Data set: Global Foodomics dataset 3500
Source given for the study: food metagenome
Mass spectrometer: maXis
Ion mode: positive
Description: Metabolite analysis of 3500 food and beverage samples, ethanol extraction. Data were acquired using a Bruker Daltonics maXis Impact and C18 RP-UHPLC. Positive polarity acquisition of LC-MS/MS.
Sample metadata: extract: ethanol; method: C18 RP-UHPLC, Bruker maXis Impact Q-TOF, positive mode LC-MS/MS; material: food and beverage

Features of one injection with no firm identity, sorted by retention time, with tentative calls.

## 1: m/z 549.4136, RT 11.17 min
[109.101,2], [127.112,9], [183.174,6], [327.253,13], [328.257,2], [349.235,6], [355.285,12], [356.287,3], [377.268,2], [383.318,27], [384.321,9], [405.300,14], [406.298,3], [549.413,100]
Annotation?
The ion is C31H58NaO6+.

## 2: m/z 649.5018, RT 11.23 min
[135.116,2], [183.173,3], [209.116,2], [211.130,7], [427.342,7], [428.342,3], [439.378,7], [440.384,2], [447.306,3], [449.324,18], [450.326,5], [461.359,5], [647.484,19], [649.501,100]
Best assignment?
Low-mass fragments fit 135.116 C10H15+.

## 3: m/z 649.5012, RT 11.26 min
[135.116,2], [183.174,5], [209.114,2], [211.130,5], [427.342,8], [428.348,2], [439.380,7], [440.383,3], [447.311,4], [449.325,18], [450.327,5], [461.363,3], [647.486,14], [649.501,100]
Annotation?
Low-mass fragments fit 135.116 C10H15+.

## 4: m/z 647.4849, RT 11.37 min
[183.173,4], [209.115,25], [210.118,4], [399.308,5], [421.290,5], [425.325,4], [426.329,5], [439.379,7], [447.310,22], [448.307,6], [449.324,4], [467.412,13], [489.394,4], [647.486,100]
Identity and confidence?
Best ion formula, uncertain: C37H68NaO7+.
Assigned peaks: 647.486: precursor; 489.394: C31H53O4+; 439.379: C27H51O4+; 425.325: C25H45O5+; 421.290: C23H42NaO5+; 209.115: C10H18NaO3+

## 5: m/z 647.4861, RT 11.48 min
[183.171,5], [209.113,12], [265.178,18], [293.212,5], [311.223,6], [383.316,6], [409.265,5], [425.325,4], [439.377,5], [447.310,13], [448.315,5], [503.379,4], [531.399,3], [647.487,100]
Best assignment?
The ion is C37H68NaO7+. A better scan would help confirm this.

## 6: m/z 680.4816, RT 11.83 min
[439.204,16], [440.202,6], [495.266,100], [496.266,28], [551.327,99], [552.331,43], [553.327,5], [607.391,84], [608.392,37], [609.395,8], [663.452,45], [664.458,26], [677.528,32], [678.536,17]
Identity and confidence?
Likely Tris(2,4-di-tert-butylphenyl)phosphate, CC(C)(C)c1ccc(OP(=O)(Oc2ccc(C(C)(C)C)cc2C(C)(C)C)Oc2ccc(C(C)(C)C)cc2C(C)(C)C)c(C(C)(C)C)c1 (C42H63O4P, [M+NH4]+). Likely class: Organic phosphoric acids and derivatives.
Ranked candidates for C42H63O4P [M+NH4]+: Tris(2,4-di-tert-butylphenyl)phosphate, CC(C)(C)c1ccc(OP(=O)(Oc2ccc(C(C)(C)C)cc2C(C)(C)C)Oc2ccc(C(C)(C)C)cc2C(C)(C)C)c(C(C)(C)C)c1 80%; other 20%
Assigned peaks: 664.458: C42H65O4P+•; 663.452: C42H64O4P+ loss of NH3; 607.391: C38H56O4P+ loss of C4H11N; 551.327: C34H48O4P+; 495.266: C30H40O4P+; 439.204: C26H32O4P+

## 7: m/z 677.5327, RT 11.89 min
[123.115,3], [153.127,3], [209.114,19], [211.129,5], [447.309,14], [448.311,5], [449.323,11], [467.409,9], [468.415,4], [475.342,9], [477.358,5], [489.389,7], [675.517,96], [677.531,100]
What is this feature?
Best ion formula, uncertain: C39H74NaO7+. A better scan would help confirm this.

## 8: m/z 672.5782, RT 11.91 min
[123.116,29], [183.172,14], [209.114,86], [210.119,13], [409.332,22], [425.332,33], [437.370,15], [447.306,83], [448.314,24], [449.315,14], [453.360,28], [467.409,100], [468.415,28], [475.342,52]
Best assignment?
Best ion formula, uncertain: C39H78NO7+. This ion alone may not settle the call. Much of the strong signal is not assigned to this ion.

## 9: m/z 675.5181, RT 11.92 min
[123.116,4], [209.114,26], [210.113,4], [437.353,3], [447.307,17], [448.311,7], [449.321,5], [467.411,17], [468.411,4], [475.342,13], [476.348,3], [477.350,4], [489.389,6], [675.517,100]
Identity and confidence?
Best ion formula, uncertain: C39H72NaO7+.
Assigned peaks: 675.517: precursor; 489.389: C29H54NaO4+; 449.321: C25H46NaO5+; 447.307: C25H44NaO5+; 209.114: C10H18NaO3+; 123.116: C9H15+

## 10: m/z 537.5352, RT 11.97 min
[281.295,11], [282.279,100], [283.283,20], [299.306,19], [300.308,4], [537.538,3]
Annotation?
[M+H]+ of C34H68N2O2; a weak lead is N-[2-(hexadecanoylamino)ethyl]hexadecanamide, CCCCCCCCCCCCCCCC(=O)NCCNC(=O)CCCCCCCCCCCCCCC or something close to it. Likely class: Fatty Acyls.
Ranked candidates for C34H68N2O2 [M+H]+: N-[2-(hexadecanoylamino)ethyl]hexadecanamide, CCCCCCCCCCCCCCCC(=O)NCCNC(=O)CCCCCCCCCCCCCCC 68%; other 32%
Assigned peaks: 537.538: precursor; 299.306: C18H39N2O+; 282.279: C18H36NO+; 281.295: C18H37N2+

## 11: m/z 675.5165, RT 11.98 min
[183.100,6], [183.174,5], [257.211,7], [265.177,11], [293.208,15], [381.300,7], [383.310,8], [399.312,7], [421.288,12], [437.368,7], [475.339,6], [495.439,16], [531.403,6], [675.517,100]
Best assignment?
Best ion formula, uncertain: C39H72NaO7+.
Assigned peaks: 675.517: precursor; 531.403: C31H56NaO5+; 475.339: C27H48NaO5+; 383.310: C21H44NaO4+; 381.300: C23H41O4+; 293.208: C16H30NaO3+; 265.177: C14H26NaO3+; 257.211: C15H29O3+; 183.174: C12H23O+

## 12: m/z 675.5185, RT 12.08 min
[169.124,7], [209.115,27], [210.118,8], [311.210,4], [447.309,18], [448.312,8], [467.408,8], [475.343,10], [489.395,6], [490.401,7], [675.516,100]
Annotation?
Best ion formula, uncertain: C39H72NaO7+.
Assigned peaks: 675.516: precursor; 490.401: C31H54O4+•; 489.395: C31H53O4+; 447.309: C25H44NaO5+; 209.115: C10H18NaO3+
